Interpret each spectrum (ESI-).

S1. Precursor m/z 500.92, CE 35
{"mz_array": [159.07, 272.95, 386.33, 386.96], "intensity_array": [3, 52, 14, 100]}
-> Likely inorganic or metal-containing ion. Confidence 0.65. Retention time: 302 s.

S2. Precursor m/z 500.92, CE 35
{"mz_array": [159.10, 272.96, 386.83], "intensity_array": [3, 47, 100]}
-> Likely inorganic or metal-containing ion. This scan alone may not settle the call. Confidence 0.78. Retention time: 305 s.

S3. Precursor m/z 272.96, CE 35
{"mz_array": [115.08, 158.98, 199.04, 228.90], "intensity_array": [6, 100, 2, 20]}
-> Likely inorganic or metal-containing ion. Confidence 0.65. Retention time: 302 s.

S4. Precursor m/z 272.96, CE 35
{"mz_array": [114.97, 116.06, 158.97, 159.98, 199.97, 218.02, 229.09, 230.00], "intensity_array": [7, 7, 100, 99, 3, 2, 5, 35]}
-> Likely inorganic or metal-containing ion. Confidence 0.65. Retention time: 305 s.

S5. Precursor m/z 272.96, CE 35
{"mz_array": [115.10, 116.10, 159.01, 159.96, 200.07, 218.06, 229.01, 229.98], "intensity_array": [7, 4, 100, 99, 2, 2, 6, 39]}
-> Likely inorganic or metal-containing ion. This scan alone may not settle the call. Confidence 0.78. Retention time: 303 s.

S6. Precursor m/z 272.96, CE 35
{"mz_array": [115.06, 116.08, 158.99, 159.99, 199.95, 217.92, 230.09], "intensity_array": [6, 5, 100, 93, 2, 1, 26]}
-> Likely inorganic or metal-containing ion. This scan alone may not settle the call. Confidence 0.78. Retention time: 300 s.

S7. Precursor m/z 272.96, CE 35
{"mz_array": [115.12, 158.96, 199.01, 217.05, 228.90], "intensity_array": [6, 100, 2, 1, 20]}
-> Likely inorganic or metal-containing ion. This scan alone may not settle the call. Confidence 0.78. Retention time: 301 s.

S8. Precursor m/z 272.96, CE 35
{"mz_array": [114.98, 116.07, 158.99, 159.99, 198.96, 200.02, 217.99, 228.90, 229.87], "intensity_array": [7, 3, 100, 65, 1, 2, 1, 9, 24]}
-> Likely inorganic or metal-containing ion. This scan alone may not settle the call. Confidence 0.78. Retention time: 302 s.

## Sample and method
Listed for the study as a whole: Jatropha curcas, blank sample
Mass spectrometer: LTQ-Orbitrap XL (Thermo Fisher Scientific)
Sample: dev stage: stage 1 (female flower-buds); organism: Jatropha curcas; isolate: KDRI2022_SE15_JC0001
Dataset: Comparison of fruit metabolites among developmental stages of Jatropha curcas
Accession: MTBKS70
